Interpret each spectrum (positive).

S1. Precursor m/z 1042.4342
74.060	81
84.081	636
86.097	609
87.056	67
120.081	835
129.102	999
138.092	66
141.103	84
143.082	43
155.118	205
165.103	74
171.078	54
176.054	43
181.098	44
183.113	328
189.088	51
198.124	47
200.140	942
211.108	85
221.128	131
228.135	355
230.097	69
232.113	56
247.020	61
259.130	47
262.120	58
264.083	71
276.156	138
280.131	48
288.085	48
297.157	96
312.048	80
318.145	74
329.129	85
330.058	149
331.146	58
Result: Fragments with one fitting formula: 155.118 C8H15N2O+, 141.103 C7H13N2O+, 138.092 C8H12NO+, 129.102 C6H13N2O+, 120.081 C8H10N+, 87.056 C3H7N2O+, 86.097 C5H12N+, 84.081 C5H10N+, 74.060 C3H8NO+. No confident formula. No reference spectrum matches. RT 2.8 min.

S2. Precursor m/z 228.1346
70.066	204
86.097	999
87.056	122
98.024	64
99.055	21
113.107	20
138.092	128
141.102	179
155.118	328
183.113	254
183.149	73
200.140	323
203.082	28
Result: Best ion formula, uncertain: C10H18N3O3+. This spectrum alone may not be enough to confirm it. RT 2.8 min.
Fragment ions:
  200.140: C9H18N3O2+ (CO lost)
  183.113: C9H15N2O2+ (CH3NO lost)
  155.118: C8H15N2O+ (C2H3NO2 lost)
  141.102: C7H13N2O+ (C3H5NO2 lost)
  138.092: C8H12NO+ (C2H6N2O2 lost)
  98.024: C4H4NO2+ (C6H14N2O lost)
  87.056: C3H7N2O+ (C7H11NO2 lost)
  86.097: C5H12N+ (C5H6N2O3 lost)
  70.066: C4H8N+ (C6H10N2O3 lost)

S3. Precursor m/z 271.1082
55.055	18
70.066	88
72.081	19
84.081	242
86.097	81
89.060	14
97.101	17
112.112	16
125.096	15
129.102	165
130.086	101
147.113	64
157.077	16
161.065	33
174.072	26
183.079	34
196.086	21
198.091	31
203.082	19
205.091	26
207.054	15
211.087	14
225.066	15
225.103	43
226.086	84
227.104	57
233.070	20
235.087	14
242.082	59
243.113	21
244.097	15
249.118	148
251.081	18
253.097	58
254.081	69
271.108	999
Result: Neutral losses: NH3 to 254.081, H2O to 253.097, CH3NO to 226.086, CH2O2 to 225.103. Fragments with one fitting formula: 157.077 C10H9N2+, 147.113 C6H15N2O2+, 130.086 C6H12NO2+, 129.102 C6H13N2O+, 125.096 C8H13O+, 97.101 C7H13+, 89.060 C4H9O2+, 86.097 C5H12N+, 84.081 C5H10N+, 72.081 C4H10N+, 70.066 C4H8N+. No confident formula. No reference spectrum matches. RT 2.9 min.

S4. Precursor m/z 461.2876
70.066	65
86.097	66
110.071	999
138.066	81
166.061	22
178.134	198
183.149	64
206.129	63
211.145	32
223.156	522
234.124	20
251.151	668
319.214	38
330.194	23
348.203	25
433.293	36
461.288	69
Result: Fragments with one fitting formula: 138.066 C6H8N3O+, 110.071 C5H8N3+, 86.097 C5H12N+, 70.066 C4H8N+. Tentative formulas, best first: C23H37N6O4+ 0.36. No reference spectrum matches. RT 2.9 min.

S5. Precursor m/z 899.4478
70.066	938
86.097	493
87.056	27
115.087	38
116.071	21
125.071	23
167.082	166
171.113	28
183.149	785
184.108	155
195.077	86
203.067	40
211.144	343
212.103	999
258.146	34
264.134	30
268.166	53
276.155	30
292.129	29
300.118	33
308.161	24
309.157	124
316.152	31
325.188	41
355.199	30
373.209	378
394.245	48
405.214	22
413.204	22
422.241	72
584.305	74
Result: Best ion formula, uncertain: C38H63N10O15+. RT 2.9 min.
Fragment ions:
  325.188: C15H25N4O4+
  268.166: C13H22N3O3+
  212.103: C9H14N3O3+
  211.144: C11H19N2O2+
  195.077: C9H11N2O3+
  184.108: C8H14N3O2+
  183.149: C10H19N2O+
  167.082: C8H11N2O2+
  86.097: C5H12N+
  70.066: C4H8N+

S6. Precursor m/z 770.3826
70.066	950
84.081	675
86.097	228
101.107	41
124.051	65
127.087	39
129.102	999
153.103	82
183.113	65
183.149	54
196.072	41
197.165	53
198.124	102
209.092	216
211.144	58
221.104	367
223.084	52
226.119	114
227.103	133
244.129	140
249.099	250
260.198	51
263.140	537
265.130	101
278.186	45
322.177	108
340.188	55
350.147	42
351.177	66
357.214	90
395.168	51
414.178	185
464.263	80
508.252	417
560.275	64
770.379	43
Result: Fragments with one fitting formula: 153.103 C8H13N2O+, 129.102 C6H13N2O+, 124.051 C5H6N3O+, 86.097 C5H12N+, 84.081 C5H10N+, 70.066 C4H8N+. No confident formula. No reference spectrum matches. RT 2.9 min.

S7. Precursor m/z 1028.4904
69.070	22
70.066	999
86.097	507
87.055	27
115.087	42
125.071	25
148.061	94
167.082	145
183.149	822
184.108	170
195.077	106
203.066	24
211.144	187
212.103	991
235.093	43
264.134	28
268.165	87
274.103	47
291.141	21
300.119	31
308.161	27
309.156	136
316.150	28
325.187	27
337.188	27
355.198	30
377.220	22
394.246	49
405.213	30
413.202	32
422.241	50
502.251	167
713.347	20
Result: Fragments with one fitting formula: 167.082 C8H11N2O2+, 148.061 C5H10NO4+, 86.097 C5H12N+, 70.066 C4H8N+. No confident formula. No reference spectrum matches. RT 2.9 min.

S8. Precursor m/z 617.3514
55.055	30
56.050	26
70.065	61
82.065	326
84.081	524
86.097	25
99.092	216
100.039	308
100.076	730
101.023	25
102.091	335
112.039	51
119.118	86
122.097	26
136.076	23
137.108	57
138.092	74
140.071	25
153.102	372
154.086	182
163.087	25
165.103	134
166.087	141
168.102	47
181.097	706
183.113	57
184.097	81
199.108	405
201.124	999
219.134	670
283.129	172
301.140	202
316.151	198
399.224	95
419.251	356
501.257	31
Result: Tentatively O=C1CCC(=O)N(O)CCCCCNC(=O)CCC(=O)N(O)CCCCCN(O)C(=O)CCC(=O)N(O)CCCCCN1 or a related isomer (C27H48N6O10, [M+H]+). RT 2.9 min.
Fragment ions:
  419.251: C18H35N4O7+ (C9H14N2O3 lost)
  316.151: C13H22N3O6+
  301.140: C13H21N2O6+
  283.129: C13H19N2O5+
  219.134: C9H19N2O4+
  201.124: C9H17N2O3+
  199.108: C9H15N2O3+
  184.097: C9H14NO3+
  183.113: C9H15N2O2+
  181.097: C9H13N2O2+
  168.102: C9H14NO2+
  166.087: C9H12NO2+
  165.103: C9H13N2O+
  154.086: C8H12NO2+
  153.102: C8H13N2O+
  138.092: C8H12NO+
  137.108: C8H13N2+
  119.118: C5H15N2O+
  112.039: C5H6NO2+
  102.091: C5H12NO+
  100.076: C5H10NO+
  100.039: C4H6NO2+
  99.092: C5H11N2+
  84.081: C5H10N+
  82.065: C5H8N+
  70.065: C4H8N+

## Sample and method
Organism listed for the study: Bacteria
Mass spectrometer: Q Exactive
Study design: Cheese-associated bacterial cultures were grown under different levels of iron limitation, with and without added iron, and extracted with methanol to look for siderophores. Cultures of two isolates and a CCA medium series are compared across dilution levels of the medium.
Strain: JB182
Dataset: Cheese culture extracts 20190516
Keywords: cheese, bacteria, siderophore
Repository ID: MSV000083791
